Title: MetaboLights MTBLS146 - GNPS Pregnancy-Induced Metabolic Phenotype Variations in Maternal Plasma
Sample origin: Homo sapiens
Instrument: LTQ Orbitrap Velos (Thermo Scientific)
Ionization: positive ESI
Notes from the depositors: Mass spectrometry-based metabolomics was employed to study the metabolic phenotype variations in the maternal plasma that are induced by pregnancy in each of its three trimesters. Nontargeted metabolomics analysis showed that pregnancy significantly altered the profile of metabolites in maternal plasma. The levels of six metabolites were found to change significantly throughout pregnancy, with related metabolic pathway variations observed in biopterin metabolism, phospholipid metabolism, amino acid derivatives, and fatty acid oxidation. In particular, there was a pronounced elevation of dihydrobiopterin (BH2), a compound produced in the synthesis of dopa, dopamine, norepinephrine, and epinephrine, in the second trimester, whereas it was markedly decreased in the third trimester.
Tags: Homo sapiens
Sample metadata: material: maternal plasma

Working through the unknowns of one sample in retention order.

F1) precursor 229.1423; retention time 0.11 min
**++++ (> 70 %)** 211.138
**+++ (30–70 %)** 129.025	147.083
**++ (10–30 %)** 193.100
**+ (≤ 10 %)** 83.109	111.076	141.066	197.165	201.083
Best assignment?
Tentative composition C12H21O4+. This scan alone may not settle the call. Some main peaks are unassigned, so the spectrum may be mixed.

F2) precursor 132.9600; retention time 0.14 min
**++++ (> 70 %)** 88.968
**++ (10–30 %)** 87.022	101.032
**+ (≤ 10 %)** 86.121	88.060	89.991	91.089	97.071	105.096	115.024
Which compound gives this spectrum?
Reads as inorganic or metal-containing ion. This scan alone may not settle the call. Confidence 0.78.

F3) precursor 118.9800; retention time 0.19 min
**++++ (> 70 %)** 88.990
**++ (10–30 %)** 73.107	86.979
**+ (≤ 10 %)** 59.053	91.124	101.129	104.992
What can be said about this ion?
Reads as inorganic or metal-containing ion. This scan alone may not settle the call. Confidence 0.78.

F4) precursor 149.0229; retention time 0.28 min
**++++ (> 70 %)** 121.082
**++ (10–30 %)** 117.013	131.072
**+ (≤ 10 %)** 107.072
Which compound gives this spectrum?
Tentative composition C8H5O3+. This scan alone may not settle the call. Some main peaks are unassigned, so the spectrum may be mixed.

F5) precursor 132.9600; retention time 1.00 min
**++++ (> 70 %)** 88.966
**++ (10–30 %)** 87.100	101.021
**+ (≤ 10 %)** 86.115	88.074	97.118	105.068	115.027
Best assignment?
Reads as inorganic or metal-containing ion. This scan alone may not settle the call. Confidence 0.78.

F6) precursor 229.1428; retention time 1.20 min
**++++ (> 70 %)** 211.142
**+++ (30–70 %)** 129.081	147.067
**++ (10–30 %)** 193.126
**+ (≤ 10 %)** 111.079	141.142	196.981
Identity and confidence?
Tentative composition C12H21O4+. This scan alone may not settle the call. Some main peaks are unassigned, so the spectrum may be mixed.

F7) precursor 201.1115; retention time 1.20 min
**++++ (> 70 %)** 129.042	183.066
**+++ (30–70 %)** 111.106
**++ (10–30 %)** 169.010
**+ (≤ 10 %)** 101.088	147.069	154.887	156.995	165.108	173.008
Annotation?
Tentative composition C10H17O4+. This scan alone may not settle the call. Some main peaks are unassigned, so the spectrum may be mixed.

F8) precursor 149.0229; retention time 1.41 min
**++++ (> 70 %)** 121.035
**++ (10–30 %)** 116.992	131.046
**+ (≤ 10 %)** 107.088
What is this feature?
Tentative composition C8H5O3+. This scan alone may not settle the call. Some main peaks are unassigned, so the spectrum may be mixed.
